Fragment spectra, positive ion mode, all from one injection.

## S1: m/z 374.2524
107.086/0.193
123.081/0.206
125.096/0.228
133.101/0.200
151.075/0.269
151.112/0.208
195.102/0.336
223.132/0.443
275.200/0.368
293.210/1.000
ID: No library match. No confident formula. Small ions: 151.112 C10H15O+, 133.101 C10H13+, 125.096 C8H13O+, 123.081 C8H11O+, 107.086 C8H11+. RT 260 s.

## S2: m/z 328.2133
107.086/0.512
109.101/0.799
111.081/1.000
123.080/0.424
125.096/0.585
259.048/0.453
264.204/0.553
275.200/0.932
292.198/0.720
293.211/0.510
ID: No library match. No confident formula. Small ions: 125.096 C8H13O+, 123.080 C8H11O+, 111.081 C7H11O+, 109.101 C8H13+, 107.086 C8H11+. RT 262 s.

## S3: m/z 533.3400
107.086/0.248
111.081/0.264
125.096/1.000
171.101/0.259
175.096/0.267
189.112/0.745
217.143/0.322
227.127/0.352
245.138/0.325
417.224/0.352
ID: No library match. No confident formula. Small ions: 171.101 C9H15O3+, 125.096 C8H13O+, 111.081 C7H11O+, 107.086 C8H11+. RT 268 s.

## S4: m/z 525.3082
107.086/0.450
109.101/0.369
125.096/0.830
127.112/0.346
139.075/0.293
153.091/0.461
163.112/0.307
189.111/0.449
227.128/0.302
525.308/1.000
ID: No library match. No confident formula. Small ions: 163.112 C11H15O+, 127.112 C8H15O+, 125.096 C8H13O+, 109.101 C8H13+, 107.086 C8H11+. RT 272 s.

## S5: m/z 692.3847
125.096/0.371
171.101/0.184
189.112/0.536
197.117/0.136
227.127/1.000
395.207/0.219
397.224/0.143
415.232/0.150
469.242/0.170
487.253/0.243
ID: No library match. No confident formula. Small ions: 171.101 C9H15O3+, 125.096 C8H13O+. RT 278 s.

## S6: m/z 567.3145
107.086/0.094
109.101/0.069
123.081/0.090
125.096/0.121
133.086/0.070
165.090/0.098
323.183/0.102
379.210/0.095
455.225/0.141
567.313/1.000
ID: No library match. No confident formula. Small ions: 133.086 C6H13O3+, 125.096 C8H13O+, 123.081 C8H11O+, 109.101 C8H13+, 107.086 C8H11+. RT 280 s.

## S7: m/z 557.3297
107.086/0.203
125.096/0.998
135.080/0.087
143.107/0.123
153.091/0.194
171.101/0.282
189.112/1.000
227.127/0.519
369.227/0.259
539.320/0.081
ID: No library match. No confident formula. Small ions: 171.101 C9H15O3+, 143.107 C8H15O2+, 135.080 C9H11O+, 125.096 C8H13O+, 107.086 C8H11+. RT 283 s.

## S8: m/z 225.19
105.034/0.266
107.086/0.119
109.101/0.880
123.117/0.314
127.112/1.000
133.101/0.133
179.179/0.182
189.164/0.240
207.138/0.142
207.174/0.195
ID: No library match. No confident formula. RT 295 s.

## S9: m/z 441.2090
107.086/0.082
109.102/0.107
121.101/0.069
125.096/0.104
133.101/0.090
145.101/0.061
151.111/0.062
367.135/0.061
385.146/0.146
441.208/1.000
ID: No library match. No confident formula. Small ions: 145.101 C11H13+, 133.101 C10H13+, 125.096 C8H13O+, 109.102 C8H13+, 107.086 C8H11+. RT 297 s.

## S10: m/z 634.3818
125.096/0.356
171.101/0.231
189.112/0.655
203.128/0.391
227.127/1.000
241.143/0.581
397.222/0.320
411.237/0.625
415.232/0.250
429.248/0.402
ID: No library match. No confident formula. Small ions: 171.101 C9H15O3+, 125.096 C8H13O+. RT 299 s.

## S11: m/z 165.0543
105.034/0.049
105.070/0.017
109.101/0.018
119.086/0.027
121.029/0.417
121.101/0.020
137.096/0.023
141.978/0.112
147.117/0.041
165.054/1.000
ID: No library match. No confident formula. RT 299 s.

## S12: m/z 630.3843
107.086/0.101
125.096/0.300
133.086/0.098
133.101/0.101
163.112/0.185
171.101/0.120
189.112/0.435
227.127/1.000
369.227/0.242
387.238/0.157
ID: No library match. No confident formula. Small ions: 171.101 C9H15O3+, 163.112 C11H15O+, 133.101 C10H13+, 133.086 C6H13O3+, 125.096 C8H13O+, 107.086 C8H11+. RT 304 s.

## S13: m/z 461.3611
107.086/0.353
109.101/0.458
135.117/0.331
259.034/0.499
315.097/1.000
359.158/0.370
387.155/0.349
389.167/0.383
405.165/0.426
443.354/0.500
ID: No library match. No confident formula. Small ions: 135.117 C10H15+, 109.101 C8H13+, 107.086 C8H11+. RT 308 s.

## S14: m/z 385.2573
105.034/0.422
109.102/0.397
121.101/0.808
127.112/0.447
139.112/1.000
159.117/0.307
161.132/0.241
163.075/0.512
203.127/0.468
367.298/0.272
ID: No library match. No confident formula. Small ions: 161.132 C12H17+, 159.117 C12H15+, 139.112 C9H15O+, 127.112 C8H15O+, 109.102 C8H13+. RT 315 s.

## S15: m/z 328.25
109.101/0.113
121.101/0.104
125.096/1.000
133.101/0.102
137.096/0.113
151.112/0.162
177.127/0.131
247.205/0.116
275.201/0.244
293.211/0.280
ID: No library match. No confident formula. Small ions: 151.112 C10H15O+, 137.096 C9H13O+, 125.096 C8H13O+, 109.101 C8H13+. RT 315 s.

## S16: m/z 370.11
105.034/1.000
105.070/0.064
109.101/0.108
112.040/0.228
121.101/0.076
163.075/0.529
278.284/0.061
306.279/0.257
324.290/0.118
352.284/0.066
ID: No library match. No confident formula. Small ions: 112.040 C5H6NO2+, 109.101 C8H13+, 105.070 C8H9+. RT 334 s.

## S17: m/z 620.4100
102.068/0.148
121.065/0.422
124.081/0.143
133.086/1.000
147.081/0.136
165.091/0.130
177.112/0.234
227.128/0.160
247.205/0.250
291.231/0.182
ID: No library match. No confident formula. Small ions: 133.086 C6H13O3+, 121.065 C8H9O+. RT 334 s.

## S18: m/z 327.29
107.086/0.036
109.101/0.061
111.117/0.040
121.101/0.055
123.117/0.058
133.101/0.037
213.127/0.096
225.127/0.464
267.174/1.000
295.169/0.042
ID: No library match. No confident formula. Small ions: 123.117 C9H15+, 109.101 C8H13+. RT 335 s.

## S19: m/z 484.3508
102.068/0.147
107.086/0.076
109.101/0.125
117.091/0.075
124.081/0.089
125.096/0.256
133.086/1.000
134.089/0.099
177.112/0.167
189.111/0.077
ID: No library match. No confident formula. Small ions: 133.086 C6H13O3+, 125.096 C8H13O+, 117.091 C6H13O2+, 109.101 C8H13+, 107.086 C8H11+. RT 346 s.

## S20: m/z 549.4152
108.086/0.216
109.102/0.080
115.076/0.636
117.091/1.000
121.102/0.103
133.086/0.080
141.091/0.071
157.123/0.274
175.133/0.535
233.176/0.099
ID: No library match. No confident formula. Small ions: 141.091 C8H13O2+, 133.086 C6H13O3+, 117.091 C6H13O2+, 115.076 C6H11O2+. RT 383 s.

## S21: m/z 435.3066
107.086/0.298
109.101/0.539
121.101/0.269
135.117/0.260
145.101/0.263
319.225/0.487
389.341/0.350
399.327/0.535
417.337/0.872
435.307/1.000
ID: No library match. No confident formula. Small ions: 145.101 C11H13+, 135.117 C10H15+, 109.101 C8H13+, 107.086 C8H11+. RT 402 s.

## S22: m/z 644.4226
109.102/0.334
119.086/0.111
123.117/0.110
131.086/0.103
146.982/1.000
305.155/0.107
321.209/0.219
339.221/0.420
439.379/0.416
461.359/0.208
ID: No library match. No confident formula. Small ions: 131.086 C10H11+, 123.117 C9H15+, 119.086 C9H11+, 109.102 C8H13+. RT 423 s.

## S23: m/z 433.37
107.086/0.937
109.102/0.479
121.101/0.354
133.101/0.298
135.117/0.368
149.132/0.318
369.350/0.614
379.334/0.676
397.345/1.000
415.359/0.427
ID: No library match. No confident formula. Small ions: 149.132 C11H17+, 135.117 C10H15+, 133.101 C10H13+, 109.102 C8H13+, 107.086 C8H11+. RT 444 s.

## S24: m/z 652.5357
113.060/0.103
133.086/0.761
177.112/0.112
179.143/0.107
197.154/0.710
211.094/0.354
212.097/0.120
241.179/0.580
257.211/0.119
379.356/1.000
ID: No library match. No confident formula. Small ions: 133.086 C6H13O3+, 113.060 C6H9O2+. RT 448 s.

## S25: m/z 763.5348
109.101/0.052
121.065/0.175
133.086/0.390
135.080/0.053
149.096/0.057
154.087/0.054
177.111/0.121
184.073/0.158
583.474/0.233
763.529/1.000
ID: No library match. No confident formula. Small ions: 149.096 C10H13O+, 133.086 C6H13O3+, 121.065 C8H9O+, 109.101 C8H13+. RT 448 s.

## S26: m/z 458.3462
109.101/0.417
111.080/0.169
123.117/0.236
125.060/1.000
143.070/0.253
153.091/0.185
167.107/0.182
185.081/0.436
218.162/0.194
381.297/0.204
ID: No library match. No confident formula. Small ions: 143.070 C7H11O3+, 125.060 C7H9O2+, 123.117 C9H15+, 111.080 C7H11O+, 109.101 C8H13+. RT 448 s.

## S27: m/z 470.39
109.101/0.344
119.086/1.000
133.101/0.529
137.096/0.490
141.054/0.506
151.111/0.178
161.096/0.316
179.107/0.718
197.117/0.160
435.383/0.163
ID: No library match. No confident formula. Small ions: 151.111 C10H15O+, 141.054 C7H9O3+, 137.096 C9H13O+, 133.101 C10H13+, 119.086 C9H11+, 109.101 C8H13+. RT 454 s.

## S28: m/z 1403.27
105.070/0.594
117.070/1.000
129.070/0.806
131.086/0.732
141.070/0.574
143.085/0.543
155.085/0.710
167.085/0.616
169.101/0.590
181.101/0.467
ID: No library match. No confident formula. Small ions: 169.101 C13H13+, 155.085 C12H11+, 143.085 C11H11+, 141.070 C11H9+, 131.086 C10H11+, 129.070 C10H9+, 117.070 C9H9+, 105.070 C8H9+. RT 458 s.

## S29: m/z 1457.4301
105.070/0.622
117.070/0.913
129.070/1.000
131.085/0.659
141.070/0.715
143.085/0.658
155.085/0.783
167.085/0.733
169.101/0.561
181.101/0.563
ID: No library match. No confident formula. Small ions: 169.101 C13H13+, 155.085 C12H11+, 143.085 C11H11+, 141.070 C11H9+, 131.085 C10H11+, 129.070 C10H9+, 117.070 C9H9+, 105.070 C8H9+. RT 461 s.

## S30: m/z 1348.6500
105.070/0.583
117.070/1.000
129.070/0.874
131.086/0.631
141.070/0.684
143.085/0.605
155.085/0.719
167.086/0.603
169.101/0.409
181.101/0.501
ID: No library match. No confident formula. Small ions: 169.101 C13H13+, 167.086 C13H11+, 155.085 C12H11+, 143.085 C11H11+, 141.070 C11H9+, 131.086 C10H11+, 129.070 C10H9+, 117.070 C9H9+, 105.070 C8H9+. RT 462 s.

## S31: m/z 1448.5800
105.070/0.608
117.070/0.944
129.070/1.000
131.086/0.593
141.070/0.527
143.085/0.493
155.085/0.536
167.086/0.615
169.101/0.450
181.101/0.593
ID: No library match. No confident formula. Small ions: 169.101 C13H13+, 155.085 C12H11+, 143.085 C11H11+, 141.070 C11H9+, 131.086 C10H11+, 129.070 C10H9+, 117.070 C9H9+, 105.070 C8H9+. RT 462 s.

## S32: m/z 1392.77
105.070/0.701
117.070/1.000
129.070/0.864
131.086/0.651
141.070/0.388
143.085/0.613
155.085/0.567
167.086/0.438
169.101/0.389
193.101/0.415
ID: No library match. No confident formula. Small ions: 169.101 C13H13+, 155.085 C12H11+, 143.085 C11H11+, 141.070 C11H9+, 131.086 C10H11+, 129.070 C10H9+, 117.070 C9H9+, 105.070 C8H9+. RT 463 s.

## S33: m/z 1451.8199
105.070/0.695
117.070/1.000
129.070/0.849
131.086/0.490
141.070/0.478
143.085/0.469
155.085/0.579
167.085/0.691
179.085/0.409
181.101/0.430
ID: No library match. No confident formula. Small ions: 155.085 C12H11+, 143.085 C11H11+, 141.070 C11H9+, 131.086 C10H11+, 129.070 C10H9+, 117.070 C9H9+, 105.070 C8H9+. RT 467 s.

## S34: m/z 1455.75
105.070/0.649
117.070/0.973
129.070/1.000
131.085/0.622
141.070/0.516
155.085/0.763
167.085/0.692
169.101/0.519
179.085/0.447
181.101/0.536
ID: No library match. No confident formula. Small ions: 169.101 C13H13+, 155.085 C12H11+, 141.070 C11H9+, 131.085 C10H11+, 129.070 C10H9+, 117.070 C9H9+, 105.070 C8H9+. RT 468 s.

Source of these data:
Organisms in the study include: Homo sapiens, Felis catus
MS platform: qExactive
Preparation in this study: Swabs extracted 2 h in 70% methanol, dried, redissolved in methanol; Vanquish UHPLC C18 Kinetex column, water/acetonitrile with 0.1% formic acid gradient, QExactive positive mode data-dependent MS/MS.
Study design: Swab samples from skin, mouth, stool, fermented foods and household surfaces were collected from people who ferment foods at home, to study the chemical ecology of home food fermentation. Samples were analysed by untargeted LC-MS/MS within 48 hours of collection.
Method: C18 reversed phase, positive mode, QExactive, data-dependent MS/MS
Extract: 70% methanol swab extract
Dataset: Fermentation Festival Samples GNPS
Accession: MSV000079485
